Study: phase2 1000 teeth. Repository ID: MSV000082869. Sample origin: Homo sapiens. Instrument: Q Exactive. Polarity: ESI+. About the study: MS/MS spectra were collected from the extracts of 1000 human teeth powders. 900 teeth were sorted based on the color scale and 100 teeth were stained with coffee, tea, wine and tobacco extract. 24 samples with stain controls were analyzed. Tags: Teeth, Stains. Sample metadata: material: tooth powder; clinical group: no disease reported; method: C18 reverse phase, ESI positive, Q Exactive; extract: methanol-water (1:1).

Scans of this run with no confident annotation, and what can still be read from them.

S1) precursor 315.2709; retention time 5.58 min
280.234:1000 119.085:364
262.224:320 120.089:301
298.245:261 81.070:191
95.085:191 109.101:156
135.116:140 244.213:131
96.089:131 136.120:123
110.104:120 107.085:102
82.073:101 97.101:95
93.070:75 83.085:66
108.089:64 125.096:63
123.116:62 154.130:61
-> Composition C18H36NO3+; not identified further. The selected precursor is its M+1 isotope peak.

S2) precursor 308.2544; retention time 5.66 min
308.255:1000 [C17H35NNaO2+ (precursor)] 85.065:465 [C5H9O+]
255.210:289 113.059:263 [C6H9O2+]
273.220:203 95.085:117 [C7H11+]
199.148:113 81.070:71 [C6H9+]
215.178:60 291.230:41 [C17H32NaO2+ (loss of NH3)]
109.101:36 [C8H13+] 96.089:30
149.132:25 [C11H17+] 123.117:22 [C9H15+]
121.101:21 [C9H13+] 231.210:21 [C17H27+ (loss of H8NNaO2)]
135.117:19 [C10H15+] 133.101:19 [C10H13+]
239.865:18 97.065:18
131.085:17 250.135:16
-> Ion formula probably C17H35NNaO2+. Another ion of the same compound would help confirm this.

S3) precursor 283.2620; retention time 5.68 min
95.085:1000 [C7H11+] 81.070:983 [C6H9+]
83.085:945 [C6H11+] 97.101:929 [C7H13+]
121.101:864 [C9H13+] 135.116:849 [C10H15+]
247.241:825 [C18H31+ (loss of 2 H2O)] 109.101:680 [C8H13+]
149.132:668 [C11H17+] 163.148:567
85.101:557 [C6H13+] 107.085:540 [C8H11+]
265.251:511 [C18H33O+ (loss of H2O)] 123.116:474 [C9H15+]
93.070:445 [C7H9+] 177.163:445
97.065:407 [C6H9O+] 139.111:401 [C9H15O+]
111.080:371 [C7H11O+] 111.117:343 [C8H15+]
125.096:340 [C8H13O+] 153.127:326 [C10H17O+]
-> Ion C18H35O2+, likely [M+H]+ of C18H34O2; structure open. Likely class: Fatty Acyls.

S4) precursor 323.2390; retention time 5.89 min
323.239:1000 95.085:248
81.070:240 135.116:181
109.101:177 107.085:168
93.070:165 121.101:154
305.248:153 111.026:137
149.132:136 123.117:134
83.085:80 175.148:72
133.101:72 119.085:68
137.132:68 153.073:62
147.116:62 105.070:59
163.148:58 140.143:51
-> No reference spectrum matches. No confident formula. Small ions: 163.148 C12H19+, 149.132 C11H17+, 147.116 C11H15+, 137.132 C10H17+, 135.116 C10H15+, 133.101 C10H13+, 123.117 C9H15+, 121.101 C9H13+, 119.085 C9H11+, 109.101 C8H13+, 107.085 C8H11+, 105.070 C8H9+, 95.085 C7H11+, 93.070 C7H9+, 83.085 C6H11+, 81.070 C6H9+.

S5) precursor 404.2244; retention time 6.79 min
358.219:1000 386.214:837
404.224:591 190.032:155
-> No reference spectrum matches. Formula candidates: C17H35NNaO8+ (score 0.53, explains 96%); C23H34NO3S+ (score 0.46, explains 92%). The first would be C17H35NO8 as [M+Na]+. If C17H35NNaO8+: fragment formulas: 386.214 C17H33NNaO7+, 358.219 C16H33NNaO6+, 190.032 C4H9NNaO6+. Losses from the precursor: H2O to 386.214, CH2O2 to 358.219.
